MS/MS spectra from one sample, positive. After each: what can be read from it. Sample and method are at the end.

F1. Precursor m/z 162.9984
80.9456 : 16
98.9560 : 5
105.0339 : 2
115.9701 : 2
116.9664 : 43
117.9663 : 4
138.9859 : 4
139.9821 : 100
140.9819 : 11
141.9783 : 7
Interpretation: Likely inorganic or metal-containing ion. (p = 0.80). Retention time: 2.3 min.

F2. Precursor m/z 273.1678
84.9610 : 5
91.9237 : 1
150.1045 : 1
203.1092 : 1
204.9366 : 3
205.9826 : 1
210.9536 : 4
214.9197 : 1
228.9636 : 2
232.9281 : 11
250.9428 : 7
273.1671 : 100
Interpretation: Likely inorganic or metal-containing ion. (p = 0.80). Retention time: 2.3 min.

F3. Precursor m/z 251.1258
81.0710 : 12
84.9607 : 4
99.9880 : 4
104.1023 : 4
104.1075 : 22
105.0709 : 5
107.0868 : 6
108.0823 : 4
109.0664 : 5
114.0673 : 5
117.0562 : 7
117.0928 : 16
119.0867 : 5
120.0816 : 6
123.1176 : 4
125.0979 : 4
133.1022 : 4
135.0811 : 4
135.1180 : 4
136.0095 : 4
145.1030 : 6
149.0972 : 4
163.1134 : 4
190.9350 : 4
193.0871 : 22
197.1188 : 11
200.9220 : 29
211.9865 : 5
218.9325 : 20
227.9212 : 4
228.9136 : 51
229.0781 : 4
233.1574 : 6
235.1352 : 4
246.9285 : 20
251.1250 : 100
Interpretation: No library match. No formula scored well. Low-mass fragments fit 135.1180 C10H15+, 123.1176 C9H15+, 120.0816 C8H10N+, 104.1075 C5H14NO+, 81.0710 C6H9+. Possible markers: 104.1075 (choline). Retention time: 2.4 min.

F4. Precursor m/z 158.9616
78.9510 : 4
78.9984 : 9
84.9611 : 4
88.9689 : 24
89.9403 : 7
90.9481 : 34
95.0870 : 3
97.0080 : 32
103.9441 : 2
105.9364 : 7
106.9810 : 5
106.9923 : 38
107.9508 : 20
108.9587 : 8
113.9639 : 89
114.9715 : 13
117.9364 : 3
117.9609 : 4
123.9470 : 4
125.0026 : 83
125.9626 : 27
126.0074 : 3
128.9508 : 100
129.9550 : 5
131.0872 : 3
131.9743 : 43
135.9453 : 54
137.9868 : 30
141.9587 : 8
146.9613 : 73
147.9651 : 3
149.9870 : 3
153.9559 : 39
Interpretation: Likely inorganic or metal-containing ion. (p = 0.80). Retention time: 2.3 min.

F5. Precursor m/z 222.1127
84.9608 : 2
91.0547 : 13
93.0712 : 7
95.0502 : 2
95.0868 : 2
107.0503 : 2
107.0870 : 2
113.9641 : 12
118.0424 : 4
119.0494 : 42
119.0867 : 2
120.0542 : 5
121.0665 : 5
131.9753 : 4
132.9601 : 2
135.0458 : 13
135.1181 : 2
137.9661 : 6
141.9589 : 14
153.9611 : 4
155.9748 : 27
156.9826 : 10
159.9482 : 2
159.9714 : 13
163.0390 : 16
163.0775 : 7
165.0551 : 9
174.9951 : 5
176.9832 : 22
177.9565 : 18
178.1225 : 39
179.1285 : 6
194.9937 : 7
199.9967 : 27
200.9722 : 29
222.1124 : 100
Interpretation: Composition C12H16NO3+; not identified further. Retention time: 2.4 min.

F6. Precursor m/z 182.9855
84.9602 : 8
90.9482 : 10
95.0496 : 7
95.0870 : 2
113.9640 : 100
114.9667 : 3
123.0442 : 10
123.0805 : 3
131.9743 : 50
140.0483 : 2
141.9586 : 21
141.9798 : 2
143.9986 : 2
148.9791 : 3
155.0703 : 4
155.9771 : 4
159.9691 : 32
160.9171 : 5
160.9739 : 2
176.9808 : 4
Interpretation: Likely inorganic or metal-containing ion. (p = 0.80). Retention time: 2.4 min.

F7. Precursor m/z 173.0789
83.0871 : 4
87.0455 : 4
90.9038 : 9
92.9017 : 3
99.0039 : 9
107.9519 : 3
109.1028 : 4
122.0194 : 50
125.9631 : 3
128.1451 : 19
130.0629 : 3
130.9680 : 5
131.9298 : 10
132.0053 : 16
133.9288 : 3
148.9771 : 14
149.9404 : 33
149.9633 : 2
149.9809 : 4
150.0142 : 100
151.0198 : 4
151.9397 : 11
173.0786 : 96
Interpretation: Tentative composition C6H14NaO4+. This spectrum alone may not be enough to confirm it. Much of the strong signal is not assigned to this ion. Retention time: 2.3 min.

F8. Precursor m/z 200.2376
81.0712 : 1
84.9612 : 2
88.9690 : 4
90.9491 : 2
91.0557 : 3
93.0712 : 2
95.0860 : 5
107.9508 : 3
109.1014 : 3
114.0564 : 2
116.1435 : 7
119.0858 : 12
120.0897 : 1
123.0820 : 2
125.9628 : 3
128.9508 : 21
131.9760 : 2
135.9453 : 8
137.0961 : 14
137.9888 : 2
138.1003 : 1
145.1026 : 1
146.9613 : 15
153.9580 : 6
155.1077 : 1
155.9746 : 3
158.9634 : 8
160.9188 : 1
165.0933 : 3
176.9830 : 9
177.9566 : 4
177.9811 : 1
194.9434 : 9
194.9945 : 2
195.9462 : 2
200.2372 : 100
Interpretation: Likely inorganic or metal-containing ion. (p = 0.80). Retention time: 2.3 min.

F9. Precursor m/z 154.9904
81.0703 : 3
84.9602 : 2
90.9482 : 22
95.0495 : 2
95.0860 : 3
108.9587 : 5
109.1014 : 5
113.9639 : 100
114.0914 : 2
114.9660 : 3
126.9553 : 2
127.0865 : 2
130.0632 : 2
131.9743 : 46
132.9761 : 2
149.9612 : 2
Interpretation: Probably not a sample metabolite as such: iron adduct ion, FeC4H7N2O+. (p = 0.92). Retention time: 2.3 min.

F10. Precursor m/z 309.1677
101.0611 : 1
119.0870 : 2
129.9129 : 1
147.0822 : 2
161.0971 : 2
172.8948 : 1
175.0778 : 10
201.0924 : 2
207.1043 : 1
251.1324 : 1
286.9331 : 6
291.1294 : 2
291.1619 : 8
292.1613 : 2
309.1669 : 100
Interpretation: Tentative composition C15H26NaO5+. This scan alone may not settle the call. Retention time: 2.4 min.

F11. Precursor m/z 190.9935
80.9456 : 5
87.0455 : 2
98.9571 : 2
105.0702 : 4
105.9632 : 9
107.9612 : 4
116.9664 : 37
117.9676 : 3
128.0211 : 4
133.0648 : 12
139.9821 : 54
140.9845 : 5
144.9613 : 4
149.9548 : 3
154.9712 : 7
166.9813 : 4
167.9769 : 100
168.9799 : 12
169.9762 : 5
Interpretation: Likely inorganic or metal-containing ion. (p = 0.80). Retention time: 2.3 min.

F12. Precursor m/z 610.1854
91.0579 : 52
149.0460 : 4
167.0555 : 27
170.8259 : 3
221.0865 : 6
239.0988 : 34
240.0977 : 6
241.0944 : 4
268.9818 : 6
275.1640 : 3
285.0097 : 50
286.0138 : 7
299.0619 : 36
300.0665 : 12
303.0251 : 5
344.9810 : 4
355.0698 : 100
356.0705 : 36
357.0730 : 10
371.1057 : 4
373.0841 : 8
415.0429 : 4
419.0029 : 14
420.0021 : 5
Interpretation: Likely siloxane background ion. (p = 0.95). Retention time: 2.4 min.

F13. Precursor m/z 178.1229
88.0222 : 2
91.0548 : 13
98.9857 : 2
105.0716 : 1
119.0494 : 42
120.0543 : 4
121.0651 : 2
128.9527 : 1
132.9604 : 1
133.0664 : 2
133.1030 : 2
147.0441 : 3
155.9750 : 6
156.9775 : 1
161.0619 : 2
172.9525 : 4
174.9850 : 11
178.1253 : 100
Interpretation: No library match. Candidate ion formulas, none certain: C11H16NO+, score 0.17. Losses from the precursor: C3H9N to 119.0494. Low-mass fragments fit 91.0548 C7H7+. Possible markers: 91.0548 (benzyl or tropylium). Retention time: 2.3 min.

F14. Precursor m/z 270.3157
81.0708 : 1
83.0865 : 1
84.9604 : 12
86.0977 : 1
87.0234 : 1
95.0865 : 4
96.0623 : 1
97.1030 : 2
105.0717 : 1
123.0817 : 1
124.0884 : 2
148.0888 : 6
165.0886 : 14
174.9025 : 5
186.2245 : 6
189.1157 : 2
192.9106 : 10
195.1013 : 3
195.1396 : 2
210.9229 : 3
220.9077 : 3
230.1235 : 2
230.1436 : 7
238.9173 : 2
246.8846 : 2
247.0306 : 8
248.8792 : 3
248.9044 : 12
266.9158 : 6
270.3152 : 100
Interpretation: Tentative composition C18H40N+. This scan alone may not settle the call. Retention time: 2.3 min.

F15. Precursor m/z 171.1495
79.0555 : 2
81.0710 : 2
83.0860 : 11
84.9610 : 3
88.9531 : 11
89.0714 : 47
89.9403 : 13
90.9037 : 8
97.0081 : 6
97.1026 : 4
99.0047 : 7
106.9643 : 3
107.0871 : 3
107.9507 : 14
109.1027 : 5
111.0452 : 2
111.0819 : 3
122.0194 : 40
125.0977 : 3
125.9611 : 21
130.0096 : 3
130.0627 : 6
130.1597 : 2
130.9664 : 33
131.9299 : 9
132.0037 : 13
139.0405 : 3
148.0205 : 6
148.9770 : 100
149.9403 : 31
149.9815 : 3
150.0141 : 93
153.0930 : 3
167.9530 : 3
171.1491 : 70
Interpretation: Tentative composition C9H19N2O+. This spectrum alone may not be enough to confirm it. Much of the strong signal is not assigned to this ion. Retention time: 2.4 min.

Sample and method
Species named by the depositors: Homo sapiens
Acquired on: Q Exactive
Preparation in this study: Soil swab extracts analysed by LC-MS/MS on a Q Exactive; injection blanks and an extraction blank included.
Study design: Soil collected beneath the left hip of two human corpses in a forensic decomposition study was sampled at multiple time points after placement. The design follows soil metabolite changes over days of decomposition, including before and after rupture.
Run details: material: soil beneath corpse left hip; treatment: corpse decomposition; setting: pine forest; health: pre rupture; time: 2 days since placement
Dataset: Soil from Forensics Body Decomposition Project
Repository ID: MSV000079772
